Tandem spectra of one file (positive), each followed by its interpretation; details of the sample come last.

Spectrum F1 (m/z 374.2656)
strong (above 40% of base peak) at m/z 123.043 [C7H7O2+].
medium (10-40%) at m/z 98.061 [C5H8NO+]	109.099	111.042 [C6H7O2+]	119.088	124.044	135.112	147.122	149.056	163.077 [C10H11O2+]	185.133 [C14H17+]	203.112	283.162	374.263.
weak (below 10%) at m/z 117.069 [C9H9+]	120.049	132.070	133.066 [C9H9O+]	133.099 [C10H13+]	137.058 [C8H9O2+]	139.115	145.062	149.088	151.109	155.061	159.079 [C11H11O+]	159.115 [C12H15+]	169.090	177.089 [C11H13O2+]	181.105	213.076	227.177 [C17H23+]	301.178 [C19H25O3+ (C4H11N lost)]	355.254	368.198	372.244.
Annotation: Ion formula probably C23H36NO3+. This scan alone may not settle the call. (p = 0.79). Retention time: 9.3 min.

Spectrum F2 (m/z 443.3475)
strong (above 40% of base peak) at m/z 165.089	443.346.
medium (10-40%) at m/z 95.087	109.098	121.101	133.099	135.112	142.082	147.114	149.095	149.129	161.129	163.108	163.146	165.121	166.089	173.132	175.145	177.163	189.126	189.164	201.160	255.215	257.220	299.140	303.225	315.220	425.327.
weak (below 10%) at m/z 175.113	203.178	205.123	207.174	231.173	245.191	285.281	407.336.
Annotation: Ion formula probably C29H47O3+. This scan alone may not settle the call. Retention time: 9.3 min.

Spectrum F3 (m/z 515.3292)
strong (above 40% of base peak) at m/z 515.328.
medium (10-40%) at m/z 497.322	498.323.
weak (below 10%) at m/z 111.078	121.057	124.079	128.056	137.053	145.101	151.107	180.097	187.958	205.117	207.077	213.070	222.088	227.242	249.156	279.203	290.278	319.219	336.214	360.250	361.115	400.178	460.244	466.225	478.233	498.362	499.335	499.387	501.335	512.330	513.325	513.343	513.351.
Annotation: Ion formula probably C29H48NaO6+. This scan alone may not settle the call. Retention time: 9.4 min.

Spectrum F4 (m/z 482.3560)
strong (above 40% of base peak) at m/z 104.106 [C5H14NO+]	124.999 [C2H6O4P+]	165.089 [C10H13O2+]	184.071 [C5H15NO4P+].
medium (10-40%) at m/z 109.103	133.099	149.095 [C10H13O+]	163.116	166.092	175.108	185.071	189.124	191.103	193.116	203.107 [C13H15O2+]	205.120 [C13H17O2+]	227.206	425.338 [C22H50O5P+ (C2H3NO lost)]	482.353.
weak (below 10%) at m/z 95.087 [C7H11+]	105.072	149.135	151.073 [C9H11O2+]	157.104	166.053	193.158 [C13H21O+]	199.114	203.142 [C14H19O+]	207.110	219.128	231.132	232.140	401.298	426.333 [C21H49NO5P+ (C3H4O lost)]	441.334 [C22H50O6P+ (C2H3N lost)]	444.268.
Annotation: Likely the lipid LPC O-16:0 (C24H52NO6P, [M+H]+). This scan alone may not settle the call. (p = 0.72). Retention time: 9.4 min.

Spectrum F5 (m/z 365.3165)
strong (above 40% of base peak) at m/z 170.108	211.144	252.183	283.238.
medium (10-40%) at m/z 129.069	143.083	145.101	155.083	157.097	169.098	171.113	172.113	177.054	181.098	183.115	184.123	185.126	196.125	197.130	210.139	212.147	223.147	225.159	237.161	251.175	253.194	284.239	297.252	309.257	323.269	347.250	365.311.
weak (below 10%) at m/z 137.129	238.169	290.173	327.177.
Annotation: Ion formula probably C27H41+. This scan alone may not settle the call. Retention time: 9.4 min.

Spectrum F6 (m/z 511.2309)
strong (above 40% of base peak) at m/z 511.230 [precursor].
medium (10-40%) at m/z 452.213.
weak (below 10%) at m/z 93.070 [C7H9+]	119.082	137.051	137.101	159.114	199.147	201.161	209.085	211.104	213.157	312.171	345.197	372.126	392.202	393.208 [C25H29O4+]	395.208	423.664	437.181	437.211	437.353	438.193	439.212	450.481	451.204 [C25H32NaO6+ (C2H4O2 lost)]	452.278	453.225	459.347	468.327	493.216 [C27H34NaO7+ (H2O lost)]	494.235	495.326	497.334	509.183	509.313.
Annotation: Ion formula probably C27H36NaO8+. (p = 0.80). Retention time: 9.5 min.

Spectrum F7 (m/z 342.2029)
strong (above 40% of base peak) at m/z 135.042 [C8H7O2+].
medium (10-40%) at m/z 131.049 [C9H7O+]	145.060	187.075 [C12H11O2+].
weak (below 10%) at m/z 60.906	97.973	98.098 [C6H12N+]	104.933	118.071	128.063	130.069	134.097 [C9H12N+]	135.073	135.083	136.047	137.058 [C8H9O2+]	138.086	141.044	144.056	149.061	153.080	155.082	157.986	161.055	163.073 [C10H11O2+]	181.087 [C10H13O3+]	183.069	185.056	187.150	189.050	220.173	223.129	229.118	259.170 [C17H23O2+ (C4H5NO lost)]	269.136	299.196 [C20H27O2+ (HNCO lost)].
Annotation: Ion formula C21H28NO3+; adduct and structure open. This scan alone may not settle the call. (p = 0.93). Retention time: 9.6 min.

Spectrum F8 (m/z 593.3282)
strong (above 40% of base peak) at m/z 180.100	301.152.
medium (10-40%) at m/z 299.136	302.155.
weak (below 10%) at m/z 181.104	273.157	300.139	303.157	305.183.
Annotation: Ion formula probably C33H45N4O6+. This scan alone may not settle the call. (p = 0.88). Retention time: 9.6 min.

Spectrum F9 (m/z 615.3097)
strong (above 40% of base peak) at m/z 202.082	315.165.
medium (10-40%) at m/z 123.116 [C9H15+]	133.099	148.072	203.087	316.166	317.204	327.164	328.164	615.312 [precursor].
weak (below 10%) at m/z 120.091	149.076	150.082	161.130	166.082	173.026	193.153 [C8H21N2O3+]	198.034	223.980	280.158	301.150	311.130	315.280 [C21H35N2+]	318.214	320.985	321.237	323.130	324.142	325.216	344.215	350.226	524.209	596.109	601.810	613.314.
Annotation: C33H44N4NaO6+; most likely C33H44N4O6 as [M+Na]+. No structure assigned. This ion alone may not settle the call. (p = 0.76). Retention time: 9.6 min.

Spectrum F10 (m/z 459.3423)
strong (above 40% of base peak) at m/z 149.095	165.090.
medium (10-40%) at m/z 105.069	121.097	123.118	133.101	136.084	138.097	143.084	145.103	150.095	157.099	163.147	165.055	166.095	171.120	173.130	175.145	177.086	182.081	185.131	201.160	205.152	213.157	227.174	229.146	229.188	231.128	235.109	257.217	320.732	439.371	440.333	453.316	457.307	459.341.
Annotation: Ion formula probably C29H47O4+. This scan alone may not settle the call. Much of the strong signal is not assigned to this ion. Retention time: 9.8 min.

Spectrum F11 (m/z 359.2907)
strong (above 40% of base peak) at m/z 121.100 [C9H13+]	135.115 [C10H15+]	149.132 [C11H17+]	163.146 [C12H19+]	359.290 [precursor].
medium (10-40%) at m/z 95.085 [C7H11+]	96.087	107.085 [C8H11+]	109.100 [C8H13+]	133.099 [C10H13+]	136.121	137.133 [C10H17+]	147.116 [C11H15+]	149.094 [C10H13O+]	151.109	159.112	161.131 [C12H17+]	167.105 [C10H15O2+]	175.144	177.126 [C12H17O+]	177.160	181.121 [C11H17O2+]	189.164 [C14H21+]	191.141 [C13H19O+]	193.123 [C12H17O2+]	195.139 [C12H19O2+]	203.179 [C15H23+]	207.133	209.153 [C13H21O2+]	215.181 [C16H23+]	217.194 [C16H25+]	221.152 [C14H21O2+]	249.183 [C16H25O2+]	263.198 [C17H27O2+ (C7H12 lost)]	323.271 [C24H35+ (2 H2O lost)]	341.283 [C24H37O+ (H2O lost)].
Annotation: [M+H-H2O]+ of C24H40O3; a weak lead is Lithocholic acid, CC(CCC(=O)O)C1CCC2C3CCC4CC(O)CCC4(C)C3CCC12C or something close to it. Class: Steroids and steroid derivatives. (p = 0.53). Retention time: 9.8 min.
Candidates for C24H40O3 [M+H-H2O]+, with the chance of each: Lithocholic acid, CC(CCC(=O)O)C1CCC2C3CCC4CC(O)CCC4(C)C3CCC12C 0.47 | CC(CCC(=O)O)C1CCC2C3CCC4CCCC(O)C4(C)C3CCC12C 0.04 | CC(CCC1CCC2C3CCC4CC(O)CCC4(C)C3CCC12C)C(=O)O 0.03 | not listed 0.46

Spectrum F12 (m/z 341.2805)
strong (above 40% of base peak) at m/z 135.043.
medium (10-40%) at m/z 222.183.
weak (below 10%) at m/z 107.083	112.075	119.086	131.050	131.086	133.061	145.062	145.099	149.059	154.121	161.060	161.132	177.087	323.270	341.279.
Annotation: Ion formula probably C24H37O+. This scan alone may not settle the call. Much of the strong signal is not assigned to this ion. Retention time: 9.9 min.

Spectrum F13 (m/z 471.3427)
strong (above 40% of base peak) at m/z 471.341 [precursor].
medium (10-40%) at m/z 95.085 [C7H11+]	121.101 [C9H13+]	133.101 [C10H13+]	135.116 [C10H15+]	149.095 [C10H13O+]	173.129	175.146 [C13H19+]	189.159	191.176	217.157 [C15H21O+]	235.167 [C15H23O2+]	236.171	263.152	317.206.
weak (below 10%) at m/z 107.085 [C8H11+]	109.100 [C8H13+]	123.114	135.084	147.116 [C11H15+]	153.129	171.111	173.091	175.114	176.150	177.130	177.161	183.114	190.164	193.157 [C13H21O+]	245.188 [C17H25O+]	253.193 [C19H25+]	291.198 [C18H27O3+]	407.321	425.332	453.334 [C30H45O3+ (H2O lost)].
Annotation: Ion formula probably C30H47O4+. (p = 0.90). Retention time: 9.9 min.
Candidates for C30H46O4 [M+H]+, with the chance of each: enoxolone, CC1(C(=O)O)CCC2(C)CCC3(C)C(=CC(=O)C4C5(C)CCC(O)C(C)(C)C5CCC43C)C2C1 0.32 | not listed 0.68

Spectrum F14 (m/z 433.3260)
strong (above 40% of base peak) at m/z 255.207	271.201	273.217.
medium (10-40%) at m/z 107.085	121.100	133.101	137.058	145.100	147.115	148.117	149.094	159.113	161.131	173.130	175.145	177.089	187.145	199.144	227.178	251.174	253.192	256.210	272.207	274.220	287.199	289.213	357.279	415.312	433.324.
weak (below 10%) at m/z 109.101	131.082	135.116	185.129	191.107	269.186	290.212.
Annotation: Ion formula probably C27H45O4+. This scan alone may not settle the call. Much of the strong signal is not assigned to this ion. Retention time: 9.9 min.

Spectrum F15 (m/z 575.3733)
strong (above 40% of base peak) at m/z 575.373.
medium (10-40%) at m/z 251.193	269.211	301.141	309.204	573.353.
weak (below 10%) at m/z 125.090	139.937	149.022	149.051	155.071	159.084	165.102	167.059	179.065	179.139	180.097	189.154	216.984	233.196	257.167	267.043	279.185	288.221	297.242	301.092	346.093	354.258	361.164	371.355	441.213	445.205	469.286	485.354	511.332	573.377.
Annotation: Ion formula probably C28H56NaO10+. This ion alone may not settle the call. Retention time: 9.9 min.

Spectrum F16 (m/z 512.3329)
strong (above 40% of base peak) at m/z 135.114	136.037 [C7H6NO2+]	149.129	154.047	185.133 [C14H17+]	236.089 [C12H14NO4+]	290.136 [C16H20NO4+]	341.288	494.321 [C31H44NO4+ (H2O lost)]	512.330 [precursor].
medium (10-40%) at m/z 109.101 [C8H13+]	121.100 [C9H13+]	133.097	147.115 [C11H15+]	148.120	161.132 [C12H17+]	163.144	175.147 [C13H19+]	177.125 [C12H17O+]	187.147 [C14H19+]	189.162 [C14H21+]	191.138	199.139	201.164 [C15H21+]	203.178 [C15H23+]	213.165 [C16H21+]	217.191	218.082 [C12H12NO3+]	227.175	231.171 [C16H23O+]	250.107 [C13H16NO4+]	316.155 [C18H22NO4+]	318.165 [C18H24NO4+]	324.271 [C23H34N+]	407.335 [C29H43O+]	495.329.
Annotation: C31H46NO5+; most likely C31H45NO5 as [M+H]+. No structure assigned. This scan alone may not settle the call. (p = 0.71). Retention time: 10.0 min.
Candidates for C31H45NO5 [M+H]+, with the chance of each: CC(CCC(=O)Nc1ccc(O)c(C(=O)O)c1)C1CCC2C3CCC4CC(O)CCC4(C)C3CCC12C (in silico) 0.12 | CC(CCC(=O)Nc1ccc(O)c(C(=O)O)c1)C1CCC2C3C(O)CC4CCCCC4(C)C3CCC12C 0.04 | not listed 0.84

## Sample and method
Source: Homo sapiens
MS platform: maXis
Study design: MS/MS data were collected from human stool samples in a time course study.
Material: stool
Method: maXis instrument, MS/MS
Title: Human Stool Study from Human Stool
Tags: Human, Time Course, Stool
